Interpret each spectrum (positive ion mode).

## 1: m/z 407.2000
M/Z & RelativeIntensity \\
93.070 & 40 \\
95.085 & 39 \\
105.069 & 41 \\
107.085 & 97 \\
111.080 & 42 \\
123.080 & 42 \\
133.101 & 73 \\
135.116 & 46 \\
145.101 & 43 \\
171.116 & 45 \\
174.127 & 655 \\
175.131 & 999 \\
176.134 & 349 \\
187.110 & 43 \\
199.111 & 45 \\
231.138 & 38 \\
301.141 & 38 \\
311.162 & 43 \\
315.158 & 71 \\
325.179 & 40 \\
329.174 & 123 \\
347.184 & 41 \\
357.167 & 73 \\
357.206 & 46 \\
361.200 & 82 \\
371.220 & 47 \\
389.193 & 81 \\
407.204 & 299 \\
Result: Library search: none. No formula scored well. Fragments with one fitting formula: 174.127 C12H16N+, 133.101 C10H13+, 107.085 C8H11+. Retention time: 473 s.

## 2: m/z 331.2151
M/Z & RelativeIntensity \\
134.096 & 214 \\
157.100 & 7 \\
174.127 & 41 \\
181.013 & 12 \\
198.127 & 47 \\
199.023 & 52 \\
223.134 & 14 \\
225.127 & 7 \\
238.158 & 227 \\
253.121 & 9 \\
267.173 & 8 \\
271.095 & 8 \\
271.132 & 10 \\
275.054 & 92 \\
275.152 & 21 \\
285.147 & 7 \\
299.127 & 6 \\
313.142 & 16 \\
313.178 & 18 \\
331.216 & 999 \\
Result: C23H27N2+; most likely C23H26N2 as [M+H]+. No structure assigned. Retention time: 475 s.
Peaks:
- 331.216 C23H27N2+ (precursor)
- 238.158 C17H20N+ (loss of C6H7N)
- 198.127 C14H16N+
- 174.127 C12H16N+
- 134.096 C9H12N+

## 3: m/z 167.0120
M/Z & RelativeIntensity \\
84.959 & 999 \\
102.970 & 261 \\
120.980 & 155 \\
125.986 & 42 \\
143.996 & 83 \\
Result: Likely inorganic or metal-containing ion. Retention time: 477 s.

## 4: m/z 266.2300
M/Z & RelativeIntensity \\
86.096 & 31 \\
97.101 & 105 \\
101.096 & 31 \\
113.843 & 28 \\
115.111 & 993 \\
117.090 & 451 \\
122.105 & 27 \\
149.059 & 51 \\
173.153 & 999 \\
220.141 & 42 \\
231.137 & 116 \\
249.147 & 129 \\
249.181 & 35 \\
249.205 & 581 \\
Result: Likely Tri(propylene glycol) butyl ether, CCCCOCC(C)OCC(C)OCC(C)O (C13H28O4, [M+NH4]+). Likely class: Organooxygen compounds. Retention time: 480 s.
Possible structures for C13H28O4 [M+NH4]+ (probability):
- Tri(propylene glycol) butyl ether, CCCCOCC(C)OCC(C)OCC(C)O, p=0.70
- 3-[3-(3-butoxypropoxy)propoxy]propan-1-ol, CCCCOCCCOCCCOCCCO, p=0.08
- not listed, p=0.22
Peaks:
- 249.205 C13H29O4+ (loss of NH3)
- 173.153 C10H21O2+ (loss of C3H11NO2)
- 117.090 C6H13O2+
- 115.111 C7H15O+
- 97.101 C7H13+

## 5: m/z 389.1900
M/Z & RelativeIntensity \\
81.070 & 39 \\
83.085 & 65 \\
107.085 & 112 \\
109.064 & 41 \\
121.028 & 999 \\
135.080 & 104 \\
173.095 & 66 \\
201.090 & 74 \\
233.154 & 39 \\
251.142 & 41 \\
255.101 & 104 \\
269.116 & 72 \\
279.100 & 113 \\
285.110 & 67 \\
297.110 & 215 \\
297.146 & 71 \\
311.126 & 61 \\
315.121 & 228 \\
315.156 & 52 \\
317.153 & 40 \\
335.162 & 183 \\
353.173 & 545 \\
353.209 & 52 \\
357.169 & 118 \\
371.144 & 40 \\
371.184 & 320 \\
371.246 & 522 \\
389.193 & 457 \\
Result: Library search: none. No formula scored well. Fragments with one fitting formula: 135.080 C9H11O+, 107.085 C8H11+, 83.085 C6H11+. Retention time: 484 s.

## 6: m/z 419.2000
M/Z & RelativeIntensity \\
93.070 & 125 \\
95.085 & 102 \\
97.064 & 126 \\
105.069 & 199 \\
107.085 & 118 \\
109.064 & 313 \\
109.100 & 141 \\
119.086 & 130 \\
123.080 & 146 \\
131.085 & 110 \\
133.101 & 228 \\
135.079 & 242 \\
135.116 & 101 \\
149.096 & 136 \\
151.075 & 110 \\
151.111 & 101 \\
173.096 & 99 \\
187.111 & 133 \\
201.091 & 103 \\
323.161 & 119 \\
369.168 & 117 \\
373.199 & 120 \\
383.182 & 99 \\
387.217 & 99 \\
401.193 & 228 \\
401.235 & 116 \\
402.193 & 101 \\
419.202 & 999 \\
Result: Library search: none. No formula scored well. Fragments with one fitting formula: 151.111 C10H15O+, 149.096 C10H13O+, 135.116 C10H15+, 133.101 C10H13+, 131.085 C10H11+, 123.080 C8H11O+, 119.086 C9H11+, 109.100 C8H13+, 109.064 C7H9O+, 107.085 C8H11+, 105.069 C8H9+, 97.064 C6H9O+, 95.085 C7H11+, 93.070 C7H9+. Retention time: 487 s.

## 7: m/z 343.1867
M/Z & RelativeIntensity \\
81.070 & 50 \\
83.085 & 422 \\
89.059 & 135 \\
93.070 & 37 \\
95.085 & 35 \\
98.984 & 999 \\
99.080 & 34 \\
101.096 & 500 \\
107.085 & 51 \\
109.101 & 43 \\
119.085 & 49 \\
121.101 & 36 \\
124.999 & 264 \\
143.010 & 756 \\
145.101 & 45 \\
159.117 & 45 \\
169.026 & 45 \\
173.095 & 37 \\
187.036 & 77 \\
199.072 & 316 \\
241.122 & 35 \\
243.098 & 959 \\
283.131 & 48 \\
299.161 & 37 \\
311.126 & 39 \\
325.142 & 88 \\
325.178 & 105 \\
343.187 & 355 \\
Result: [M+H]+ of C14H31O7P; best candidate, uncertain: bis(2-butoxyethyl) 2-hydroxyethyl phosphate, CCCCOCCOP(=O)(OCCO)OCCOCCCC. Likely class: Organic phosphoric acids and derivatives. Retention time: 488 s.
Possible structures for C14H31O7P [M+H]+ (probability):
- bis(2-butoxyethyl) 2-hydroxyethyl phosphate, CCCCOCCOP(=O)(OCCO)OCCOCCCC, p=0.62
- CCCCOCCOCCOP(=O)(O)OCCOCCCC (in silico), p=0.05
- not listed, p=0.33
Peaks:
- 343.187 C14H32O7P+ (precursor)
- 243.098 C8H20O6P+
- 199.072 C6H16O5P+
- 187.036 C4H12O6P+
- 169.026 C4H10O5P+
- 159.117 C12H15+
- 145.101 C11H13+
- 143.010 C2H8O5P+
- 124.999 C2H6O4P+
- 119.085 C9H11+
- 109.101 C8H13+
- 107.085 C8H11+
- 101.096 C6H13O+
- 98.984 H4O4P+
- 89.059 C4H9O2+
- 83.085 C6H11+
- 81.070 C6H9+

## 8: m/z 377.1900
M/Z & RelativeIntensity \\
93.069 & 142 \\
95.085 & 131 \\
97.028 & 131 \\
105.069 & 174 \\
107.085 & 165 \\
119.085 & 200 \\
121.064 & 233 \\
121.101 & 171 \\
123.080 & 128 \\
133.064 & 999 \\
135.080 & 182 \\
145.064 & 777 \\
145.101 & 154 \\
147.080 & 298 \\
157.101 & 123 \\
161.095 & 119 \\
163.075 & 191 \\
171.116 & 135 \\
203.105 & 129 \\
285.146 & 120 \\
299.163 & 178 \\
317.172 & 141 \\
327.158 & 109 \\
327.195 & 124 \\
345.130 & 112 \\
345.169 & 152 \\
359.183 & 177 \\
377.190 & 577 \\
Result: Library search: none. No formula scored well. Fragments with one fitting formula: 171.116 C13H15+, 157.101 C12H13+, 145.101 C11H13+, 135.080 C9H11O+, 123.080 C8H11O+, 121.101 C9H13+, 121.064 C8H9O+, 119.085 C9H11+, 107.085 C8H11+, 105.069 C8H9+, 97.028 C5H5O2+, 95.085 C7H11+, 93.069 C7H9+. Retention time: 491 s.

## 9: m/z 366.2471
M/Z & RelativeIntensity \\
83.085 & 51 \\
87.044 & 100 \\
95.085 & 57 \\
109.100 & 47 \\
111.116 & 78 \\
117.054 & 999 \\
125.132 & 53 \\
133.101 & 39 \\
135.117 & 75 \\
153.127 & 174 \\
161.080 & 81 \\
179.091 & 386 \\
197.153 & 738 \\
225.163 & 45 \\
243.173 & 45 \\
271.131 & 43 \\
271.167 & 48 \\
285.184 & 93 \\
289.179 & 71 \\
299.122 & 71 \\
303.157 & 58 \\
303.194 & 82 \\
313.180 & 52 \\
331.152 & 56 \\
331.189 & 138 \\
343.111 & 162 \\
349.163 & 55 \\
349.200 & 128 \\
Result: C17H36NO7+; most likely C17H32O7 as [M+NH4]+. No structure assigned. Retention time: 492 s.
Peaks:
- 197.153 C12H21O2+
- 179.091 C7H15O5+
- 161.080 C7H13O4+
- 153.127 C10H17O+
- 135.117 C10H15+
- 125.132 C9H17+
- 117.054 C5H9O3+
- 111.116 C8H15+
- 109.100 C8H13+
- 95.085 C7H11+
- 87.044 C4H7O2+
- 83.085 C6H11+

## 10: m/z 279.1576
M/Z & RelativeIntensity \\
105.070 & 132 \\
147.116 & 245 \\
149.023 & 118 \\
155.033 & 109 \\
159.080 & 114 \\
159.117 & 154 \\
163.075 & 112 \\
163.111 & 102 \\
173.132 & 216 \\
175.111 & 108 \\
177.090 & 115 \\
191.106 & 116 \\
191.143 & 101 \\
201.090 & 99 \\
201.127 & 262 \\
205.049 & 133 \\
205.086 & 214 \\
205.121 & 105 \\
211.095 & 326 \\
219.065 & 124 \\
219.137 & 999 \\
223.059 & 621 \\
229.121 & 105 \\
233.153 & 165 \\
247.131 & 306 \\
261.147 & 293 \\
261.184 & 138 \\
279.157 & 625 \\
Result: C16H23O4+; most likely C16H22O4 as [M+H]+. No structure assigned. Retention time: 492 s.
Peaks:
- 279.157 C16H23O4+ (precursor)
- 261.147 C16H21O3+ (loss of H2O)
- 247.131 C15H19O3+ (loss of CH4O)
- 233.153 C15H21O2+ (loss of CH2O2)
- 229.121 C15H17O2+ (loss of CH6O2)
- 219.137 C14H19O2+ (loss of C2H4O2)
- 211.095 C11H15O4+ (loss of C5H8)
- 205.121 C13H17O2+ (loss of C3H6O2)
- 205.086 C12H13O3+ (loss of C4H10O)
- 201.127 C14H17O+ (loss of C2H6O3)
- 201.090 C13H13O2+ (loss of C3H10O2)
- 191.143 C13H19O+ (loss of C3H4O3)
- 191.106 C12H15O2+ (loss of C4H8O2)
- 177.090 C11H13O2+
- 175.111 C12H15O+
- 173.132 C13H17+
- 163.111 C11H15O+
- 163.075 C10H11O2+
- 159.117 C12H15+
- 159.080 C11H11O+
- 155.033 C7H7O4+
- 149.023 C8H5O3+
- 147.116 C11H15+
- 105.070 C8H9+

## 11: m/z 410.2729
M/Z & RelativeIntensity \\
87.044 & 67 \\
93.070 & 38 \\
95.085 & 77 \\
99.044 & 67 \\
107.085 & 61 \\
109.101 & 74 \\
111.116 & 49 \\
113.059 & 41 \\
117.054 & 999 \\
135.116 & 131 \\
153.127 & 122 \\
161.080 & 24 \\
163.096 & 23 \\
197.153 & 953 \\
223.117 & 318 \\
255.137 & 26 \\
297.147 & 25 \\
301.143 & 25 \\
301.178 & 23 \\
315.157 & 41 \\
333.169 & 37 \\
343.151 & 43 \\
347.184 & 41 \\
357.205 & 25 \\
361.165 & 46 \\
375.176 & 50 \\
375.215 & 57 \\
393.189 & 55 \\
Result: Best ion formula, uncertain: C19H40NO8+. Retention time: 494 s.
Peaks:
- 223.117 C9H19O6+
- 197.153 C12H21O2+
- 153.127 C10H17O+
- 135.116 C10H15+
- 117.054 C5H9O3+
- 113.059 C6H9O2+
- 111.116 C8H15+
- 109.101 C8H13+
- 107.085 C8H11+
- 99.044 C5H7O2+
- 95.085 C7H11+
- 87.044 C4H7O2+

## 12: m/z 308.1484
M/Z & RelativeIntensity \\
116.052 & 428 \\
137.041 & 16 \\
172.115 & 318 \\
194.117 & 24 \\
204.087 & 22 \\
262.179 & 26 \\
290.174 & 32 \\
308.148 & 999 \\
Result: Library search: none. Candidate ion formulas, none certain: C17H26NS2+ (75% of fragment height). Retention time: 496 s.

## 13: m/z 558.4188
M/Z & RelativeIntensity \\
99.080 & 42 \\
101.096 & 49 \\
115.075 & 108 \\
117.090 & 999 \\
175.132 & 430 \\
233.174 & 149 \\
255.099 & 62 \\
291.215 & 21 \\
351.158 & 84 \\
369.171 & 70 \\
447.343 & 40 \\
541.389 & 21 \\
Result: [M+NH4]+ of C27H56O10; best candidate, uncertain: PPG (9), CC(O)COC(C)COC(C)COC(C)COC(C)COC(C)COC(C)COC(C)COC(C)CO. Likely class: Organooxygen compounds. Retention time: 500 s.
Possible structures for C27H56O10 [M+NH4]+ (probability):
- PPG (9), CC(O)COC(C)COC(C)COC(C)COC(C)COC(C)COC(C)COC(C)COC(C)CO, p=0.66
- not listed, p=0.34
Peaks:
- 233.174 C12H25O4+
- 175.132 C9H19O3+
- 117.090 C6H13O2+
- 115.075 C6H11O2+
- 101.096 C6H13O+
- 99.080 C6H11O+

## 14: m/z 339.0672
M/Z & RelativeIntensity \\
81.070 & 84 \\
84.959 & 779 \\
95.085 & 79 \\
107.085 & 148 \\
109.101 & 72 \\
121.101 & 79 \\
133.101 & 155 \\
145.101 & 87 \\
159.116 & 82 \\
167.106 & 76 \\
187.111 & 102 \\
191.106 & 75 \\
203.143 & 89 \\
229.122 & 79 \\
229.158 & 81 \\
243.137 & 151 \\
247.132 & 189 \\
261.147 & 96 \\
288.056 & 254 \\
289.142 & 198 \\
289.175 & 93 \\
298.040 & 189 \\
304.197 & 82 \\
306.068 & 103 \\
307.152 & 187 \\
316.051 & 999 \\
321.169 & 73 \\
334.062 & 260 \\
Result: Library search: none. No formula scored well. Fragments with one fitting formula: 133.101 C10H13+, 121.101 C9H13+, 109.101 C8H13+, 107.085 C8H11+, 95.085 C7H11+, 81.070 C6H9+. Retention time: 504 s.

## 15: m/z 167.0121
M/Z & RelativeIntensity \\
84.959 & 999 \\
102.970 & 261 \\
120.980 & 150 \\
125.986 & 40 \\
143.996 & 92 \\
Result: Likely inorganic or metal-containing ion. Retention time: 507 s.

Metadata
Source given for the study: environmental samples
MS platform: Q Exactive
Study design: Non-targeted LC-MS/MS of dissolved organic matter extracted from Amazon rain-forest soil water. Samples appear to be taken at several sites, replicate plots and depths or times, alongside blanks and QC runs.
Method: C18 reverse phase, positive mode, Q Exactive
Extract: solid phase extraction (PPL), methanol
Material: soil dissolved organic matter
Data set: Soil DOM
